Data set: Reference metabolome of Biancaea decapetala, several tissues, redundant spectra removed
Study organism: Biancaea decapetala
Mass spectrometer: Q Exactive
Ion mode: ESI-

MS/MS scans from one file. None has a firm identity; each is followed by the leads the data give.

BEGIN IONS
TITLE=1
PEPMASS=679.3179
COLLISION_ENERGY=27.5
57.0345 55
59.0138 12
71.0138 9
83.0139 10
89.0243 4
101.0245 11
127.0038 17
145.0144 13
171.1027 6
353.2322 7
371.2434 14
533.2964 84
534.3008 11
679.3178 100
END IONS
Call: Low-mass fragments fit 171.1027 C9H15O3-, 145.0144 C5H5O5-, 127.0038 C5H3O4-, 101.0245 C4H5O3-, 89.0243 C3H5O3-, 83.0139 C4H3O2-, 71.0138 C3H3O2-, 59.0138 C2H3O2-, 57.0345 C3H5O-. No confident formula. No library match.

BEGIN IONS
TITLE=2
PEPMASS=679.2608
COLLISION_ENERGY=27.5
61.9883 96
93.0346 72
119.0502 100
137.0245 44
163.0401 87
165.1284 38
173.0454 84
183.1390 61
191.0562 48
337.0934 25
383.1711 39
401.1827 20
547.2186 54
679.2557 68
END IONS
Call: Mass differences fit C5H8O4 to 547.2186. Low-mass fragments fit 165.1284 C11H17O-, 93.0346 C6H5O-. Possible markers: 93.0346 (phenolate). No confident formula. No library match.

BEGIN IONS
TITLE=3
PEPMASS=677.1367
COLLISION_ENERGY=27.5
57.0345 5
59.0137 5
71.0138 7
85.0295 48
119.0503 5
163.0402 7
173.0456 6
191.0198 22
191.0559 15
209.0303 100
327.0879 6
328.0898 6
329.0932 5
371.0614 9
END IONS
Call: Low-mass fragments fit 85.0295 C4H5O2-, 71.0138 C3H3O2-, 57.0345 C3H5O-. Candidate ion formulas, none certain: C22H35N2O18P2- (score 0.13, explains 100%). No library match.

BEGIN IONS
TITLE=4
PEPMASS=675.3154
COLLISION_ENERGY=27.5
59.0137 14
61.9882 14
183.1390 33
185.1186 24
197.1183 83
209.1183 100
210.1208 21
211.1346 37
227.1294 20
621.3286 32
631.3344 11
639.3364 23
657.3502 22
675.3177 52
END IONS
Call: Low-mass fragments fit 59.0137 C2H3O2-. No confident formula. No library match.

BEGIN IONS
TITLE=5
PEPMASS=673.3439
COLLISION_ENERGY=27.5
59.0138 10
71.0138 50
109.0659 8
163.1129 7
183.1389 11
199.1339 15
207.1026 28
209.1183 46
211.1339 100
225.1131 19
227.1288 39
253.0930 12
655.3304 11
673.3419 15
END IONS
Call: Tentatively the lipid MGDG 24:4;O4 (C33H54O14, [M-H]-). (p = 0.51).
Peaks: 673.3419 C33H53O14- (precursor); 253.0930 C9H17O8-; 227.1288 C12H19O4-; 225.1131 C12H17O4-; 211.1339 C12H19O3-; 209.1183 C12H17O3-; 207.1026 C12H15O3-; 199.1339 C11H19O3-; 183.1389 C11H19O2-; 163.1129 C11H15O-; 109.0659 C7H9O-; 71.0138 C3H3O2-; 59.0138 C2H3O2-

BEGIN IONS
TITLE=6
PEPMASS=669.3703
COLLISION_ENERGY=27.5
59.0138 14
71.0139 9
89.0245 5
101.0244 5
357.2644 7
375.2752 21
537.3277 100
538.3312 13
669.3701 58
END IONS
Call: Mass differences fit C5H8O4 to 537.3277. Low-mass fragments fit 101.0244 C4H5O3-, 71.0139 C3H3O2-, 59.0138 C2H3O2-. No confident formula. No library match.

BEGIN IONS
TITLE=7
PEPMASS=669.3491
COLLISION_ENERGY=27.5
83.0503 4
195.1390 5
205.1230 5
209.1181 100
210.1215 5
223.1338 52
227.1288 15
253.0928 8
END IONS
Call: Best ion formula, uncertain: C34H53O13-. (p = 0.56).
Peaks: 253.0928 C9H17O8-; 227.1288 C12H19O4-; 223.1338 C13H19O3-; 209.1181 C12H17O3-; 205.1230 C13H17O2-; 195.1390 C12H19O2-; 83.0503 C5H7O-

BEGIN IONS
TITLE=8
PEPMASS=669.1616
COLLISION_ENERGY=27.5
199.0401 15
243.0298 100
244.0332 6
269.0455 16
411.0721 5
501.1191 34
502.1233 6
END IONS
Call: Best ion formula, uncertain: C36H29O13-. (p = 0.90).
Peaks: 501.1191 C28H21O9- loss of C8H8O4; 411.0721 C21H15O9-; 269.0455 C15H9O5-; 243.0298 C13H7O5-; 199.0401 C12H7O3-

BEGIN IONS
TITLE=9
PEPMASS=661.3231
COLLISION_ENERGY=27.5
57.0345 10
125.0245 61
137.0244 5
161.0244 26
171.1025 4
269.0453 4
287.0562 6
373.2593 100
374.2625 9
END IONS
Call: Candidate ion formulas, none certain: C35H49O12- (score 0.83, explains 98%). If right, neutral C35H50O12, [M-H]-. Under C35H49O12-: peaks explained: 373.2593 C20H37O6-, 287.0562 C15H11O6-, 269.0453 C15H9O5-, 171.1025 C9H15O3-, 161.0244 C9H5O3-, 137.0244 C7H5O3-, 125.0245 C6H5O3-, 57.0345 C3H5O-. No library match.

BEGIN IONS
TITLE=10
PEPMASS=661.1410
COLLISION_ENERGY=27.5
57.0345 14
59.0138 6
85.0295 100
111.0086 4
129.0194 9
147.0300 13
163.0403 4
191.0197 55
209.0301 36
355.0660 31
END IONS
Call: Best ion formula, uncertain: C30H29O17-. (p = 0.78).
Peaks: 209.0301 C6H9O8-; 191.0197 C6H7O7-; 163.0403 C9H7O3-; 147.0300 C5H7O5-; 129.0194 C5H5O4-; 111.0086 C5H3O3-; 85.0295 C4H5O2-; 59.0138 C2H3O2-; 57.0345 C3H5O-

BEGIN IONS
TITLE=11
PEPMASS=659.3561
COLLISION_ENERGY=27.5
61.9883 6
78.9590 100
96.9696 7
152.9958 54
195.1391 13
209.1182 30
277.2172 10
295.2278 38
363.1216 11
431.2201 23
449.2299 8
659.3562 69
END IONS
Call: Tentatively the lipid PA 30:4;O3 (C33H57O11P, [M-H]-). (p = 0.74).
Peaks: 659.3562 C33H56O11P- (precursor); 431.2201 C21H36O7P-; 363.1216 C15H24O8P-; 295.2278 C18H31O3-; 277.2172 C18H29O2-; 209.1182 C12H17O3-; 195.1391 C12H19O2-; 152.9958 C3H6O5P-; 96.9696 H2O4P-; 78.9590 O3P-

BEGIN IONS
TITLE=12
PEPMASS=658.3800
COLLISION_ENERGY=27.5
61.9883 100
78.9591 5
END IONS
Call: Candidate ion formulas, none certain: C37H58NO5P2- (score 0.13, explains 100%). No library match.

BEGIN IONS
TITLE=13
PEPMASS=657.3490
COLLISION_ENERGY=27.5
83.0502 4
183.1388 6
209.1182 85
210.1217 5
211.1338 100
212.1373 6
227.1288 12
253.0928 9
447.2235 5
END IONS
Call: Likely formula C33H54O13 ([M-H]-, ion C33H53O13-). (p = 0.73).
Peaks: 447.2235 C21H35O10-; 253.0928 C9H17O8-; 227.1288 C12H19O4-; 211.1338 C12H19O3-; 209.1182 C12H17O3-; 183.1388 C11H19O2-; 83.0502 C5H7O-

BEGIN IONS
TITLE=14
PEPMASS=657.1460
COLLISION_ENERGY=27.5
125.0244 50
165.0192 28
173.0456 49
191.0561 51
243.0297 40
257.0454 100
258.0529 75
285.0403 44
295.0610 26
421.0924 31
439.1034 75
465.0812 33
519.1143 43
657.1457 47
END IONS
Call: Best ion formula, uncertain: C31H29O16-. (p = 0.83).
Peaks: 657.1457 C31H29O16- (precursor); 519.1143 C24H23O13- loss of C7H6O3; 439.1034 C23H19O9-; 421.0924 C23H17O8-; 295.0610 C17H11O5-; 285.0403 C15H9O6-; 258.0529 C14H10O5-•; 257.0454 C14H9O5-; 243.0297 C13H7O5-; 191.0561 C7H11O6-; 173.0456 C7H9O5-; 165.0192 C8H5O4-; 125.0244 C6H5O3-

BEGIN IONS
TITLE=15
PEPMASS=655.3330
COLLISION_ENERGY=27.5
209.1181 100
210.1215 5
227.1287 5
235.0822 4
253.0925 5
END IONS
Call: Likely formula C33H52O13 ([M-H]-, ion C33H51O13-). (p = 0.76).
Peaks: 253.0925 C9H17O8-; 235.0822 C9H15O7-; 227.1287 C12H19O4-; 209.1181 C12H17O3-

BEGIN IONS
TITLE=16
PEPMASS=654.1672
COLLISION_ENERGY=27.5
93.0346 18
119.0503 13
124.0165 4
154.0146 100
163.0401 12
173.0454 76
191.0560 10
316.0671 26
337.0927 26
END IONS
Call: Candidate ion formulas, none certain: C28H32NO17- (score 0.87, explains 90%). If right, neutral C28H33NO17, [M-H]-. Under C28H32NO17-: main product ions: 337.0927 C16H17O8-, 316.0671 C12H14NO9-, 191.0560 C7H11O6-, 173.0454 C7H9O5-, 163.0401 C9H7O3-, 154.0146 C6H4NO4-, 119.0503 C8H7O-, 93.0346 C6H5O-. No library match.

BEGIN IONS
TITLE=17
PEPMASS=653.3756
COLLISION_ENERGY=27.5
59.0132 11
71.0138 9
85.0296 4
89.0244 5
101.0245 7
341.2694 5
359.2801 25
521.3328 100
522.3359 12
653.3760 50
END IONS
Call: Mass differences fit C5H8O4 to 521.3328. Low-mass fragments fit 101.0245 C4H5O3-, 89.0244 C3H5O3-, 71.0138 C3H3O2-. No confident formula. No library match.

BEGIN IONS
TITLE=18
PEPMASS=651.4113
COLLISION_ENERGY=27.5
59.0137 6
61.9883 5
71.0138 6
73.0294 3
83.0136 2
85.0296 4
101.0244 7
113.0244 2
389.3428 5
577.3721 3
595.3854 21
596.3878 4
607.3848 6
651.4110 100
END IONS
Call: Best ion formula, uncertain: C36H59O10-. (p = 0.77).
Peaks: 651.4110 C36H59O10- (precursor); 607.3848 C34H55O9- loss of C2H4O; 595.3854 C33H55O9- loss of C3H4O; 389.3428 C26H45O2-; 113.0244 C5H5O3-; 101.0244 C4H5O3-; 85.0296 C4H5O2-; 83.0136 C4H3O2-; 73.0294 C3H5O2-; 71.0138 C3H3O2-; 59.0137 C2H3O2-

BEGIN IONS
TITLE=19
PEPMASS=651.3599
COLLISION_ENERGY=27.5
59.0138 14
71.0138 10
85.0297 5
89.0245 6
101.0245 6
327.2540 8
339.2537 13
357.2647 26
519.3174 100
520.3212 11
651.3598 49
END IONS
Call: Mass differences fit C5H8O4 to 519.3174. Candidate ion formulas, none certain: C31H55O14- (score 0.74, explains 91%); C35H57O7P2- (score 0.26, explains 100%). Under C31H55O14-: fragment formulas: 519.3174 C26H47O10-, 357.2647 C20H37O5-, 339.2537 C20H35O4-, 327.2540 C19H35O4-, 101.0245 C4H5O3-, 89.0245 C3H5O3-, 85.0297 C4H5O2-, 71.0138 C3H3O2-, 59.0138 C2H3O2-. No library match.

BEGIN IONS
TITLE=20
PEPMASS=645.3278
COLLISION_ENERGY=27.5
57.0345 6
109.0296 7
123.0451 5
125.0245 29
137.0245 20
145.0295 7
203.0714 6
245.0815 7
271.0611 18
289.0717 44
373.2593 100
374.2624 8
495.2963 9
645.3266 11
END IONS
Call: Candidate ion formulas, none certain: C35H49O11- (score 0.89, explains 93%). If right, neutral C35H50O11, [M-H]-. Under C35H49O11-: peaks explained: 495.2963 C27H43O8-, 373.2593 C20H37O6-, 289.0717 C15H13O6-, 271.0611 C15H11O5-, 245.0815 C14H13O4-, 203.0714 C12H11O3-, 145.0295 C9H5O2-, 137.0245 C7H5O3-, 125.0245 C6H5O3-, 123.0451 C7H7O2-, 109.0296 C6H5O2-, 57.0345 C3H5O-. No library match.

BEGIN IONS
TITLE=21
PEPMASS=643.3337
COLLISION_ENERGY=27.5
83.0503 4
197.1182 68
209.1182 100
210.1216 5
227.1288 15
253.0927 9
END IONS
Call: Likely formula C32H52O13 ([M-H]-, ion C32H51O13-). (p = 0.72).
Peaks: 253.0927 C9H17O8-; 227.1288 C12H19O4-; 209.1182 C12H17O3-; 197.1182 C11H17O3-; 83.0503 C5H7O-

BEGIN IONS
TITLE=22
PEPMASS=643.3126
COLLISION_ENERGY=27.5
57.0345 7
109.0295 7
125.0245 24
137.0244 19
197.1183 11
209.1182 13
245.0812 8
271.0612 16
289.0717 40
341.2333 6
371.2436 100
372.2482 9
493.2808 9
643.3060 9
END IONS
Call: Best ion formula, uncertain: C35H47O11-. (p = 0.83).
Peaks: 643.3060 C35H47O11- (precursor); 493.2808 C27H41O8- loss of C8H6O3; 371.2436 C20H35O6-; 341.2333 C19H33O5-; 289.0717 C15H13O6-; 271.0612 C15H11O5-; 209.1182 C12H17O3-; 197.1183 C11H17O3-; 137.0244 C7H5O3-; 125.0245 C6H5O3-; 109.0295 C6H5O2-; 57.0345 C3H5O-

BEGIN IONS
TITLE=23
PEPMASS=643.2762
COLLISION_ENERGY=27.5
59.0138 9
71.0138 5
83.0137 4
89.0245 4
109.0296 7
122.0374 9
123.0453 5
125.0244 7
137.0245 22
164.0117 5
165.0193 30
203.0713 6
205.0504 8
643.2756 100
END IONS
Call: Likely formula C34H44O12 ([M-H]-, ion C34H43O12-). (p = 0.81).
Peaks: 643.2756 C34H43O12- (precursor); 205.0504 C11H9O4-; 203.0713 C12H11O3-; 165.0193 C8H5O4-; 137.0245 C7H5O3-; 125.0244 C6H5O3-; 123.0453 C7H7O2-; 122.0374 C7H6O2-•; 109.0296 C6H5O2-; 89.0245 C3H5O3-; 83.0137 C4H3O2-; 71.0138 C3H3O2-; 59.0138 C2H3O2-

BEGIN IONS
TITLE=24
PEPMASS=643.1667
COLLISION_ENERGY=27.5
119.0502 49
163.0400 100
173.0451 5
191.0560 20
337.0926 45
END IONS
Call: Best ion formula, uncertain: C31H31O15-. (p = 0.68).
Peaks: 337.0926 C16H17O8-; 191.0560 C7H11O6-; 173.0451 C7H9O5-; 163.0400 C9H7O3-; 119.0502 C8H7O-

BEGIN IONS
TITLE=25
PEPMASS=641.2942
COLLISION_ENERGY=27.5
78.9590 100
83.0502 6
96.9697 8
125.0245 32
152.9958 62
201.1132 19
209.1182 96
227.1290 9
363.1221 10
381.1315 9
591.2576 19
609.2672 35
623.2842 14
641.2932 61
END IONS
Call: Mass differences fit H2O to 623.2842. Low-mass fragments fit 125.0245 C6H5O3-, 83.0502 C5H7O-. No confident formula. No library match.

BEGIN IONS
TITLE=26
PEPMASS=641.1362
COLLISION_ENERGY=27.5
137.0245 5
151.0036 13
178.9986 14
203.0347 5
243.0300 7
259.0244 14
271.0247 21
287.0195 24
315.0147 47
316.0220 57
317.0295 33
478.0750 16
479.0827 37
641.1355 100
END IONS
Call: Ion formula C27H29O18-; adduct and structure open. Class: Flavonoids. (p = 1.00).
Peaks: 641.1355 C27H29O18- (precursor); 479.0827 C21H19O13- loss of C6H10O5; 478.0750 C21H18O13-•; 259.0244 C13H7O6-; 243.0300 C13H7O5-; 203.0347 C11H7O4-; 137.0245 C7H5O3-

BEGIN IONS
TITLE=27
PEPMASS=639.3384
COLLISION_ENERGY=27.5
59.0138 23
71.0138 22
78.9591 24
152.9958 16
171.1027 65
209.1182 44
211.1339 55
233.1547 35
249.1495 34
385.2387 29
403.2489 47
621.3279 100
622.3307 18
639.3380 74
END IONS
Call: Best ion formula, uncertain: C33H51O12-. (p = 0.63).
Peaks: 639.3380 C33H51O12- (precursor); 621.3279 C33H49O11- loss of H2O; 403.2489 C24H35O5-; 385.2387 C24H33O4-; 249.1495 C15H21O3-; 233.1547 C15H21O2-; 211.1339 C12H19O3-; 209.1182 C12H17O3-; 171.1027 C9H15O3-; 71.0138 C3H3O2-; 59.0138 C2H3O2-

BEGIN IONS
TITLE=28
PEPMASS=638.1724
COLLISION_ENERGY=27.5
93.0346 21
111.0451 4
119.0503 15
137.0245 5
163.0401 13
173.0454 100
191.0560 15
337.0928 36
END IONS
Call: Best ion formula, uncertain: C28H32NO16-. (p = 0.63).
Peaks: 337.0928 C16H17O8-; 191.0560 C7H11O6-; 173.0454 C7H9O5-; 163.0401 C9H7O3-; 137.0245 C7H5O3-; 119.0503 C8H7O-; 111.0451 C6H7O2-; 93.0346 C6H5O-

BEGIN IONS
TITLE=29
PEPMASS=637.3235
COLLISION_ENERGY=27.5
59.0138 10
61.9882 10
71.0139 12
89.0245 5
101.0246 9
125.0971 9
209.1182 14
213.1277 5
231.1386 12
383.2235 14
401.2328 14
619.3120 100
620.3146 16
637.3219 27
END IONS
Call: Best ion formula, uncertain: C33H49O12-. (p = 0.56).
Peaks: 637.3219 C33H49O12- (precursor); 619.3120 C33H47O11- loss of H2O; 401.2328 C24H33O5-; 383.2235 C24H31O4-; 231.1386 C15H19O2-; 209.1182 C12H17O3-; 125.0971 C8H13O-; 101.0246 C4H5O3-; 89.0245 C3H5O3-; 71.0139 C3H3O2-; 59.0138 C2H3O2-
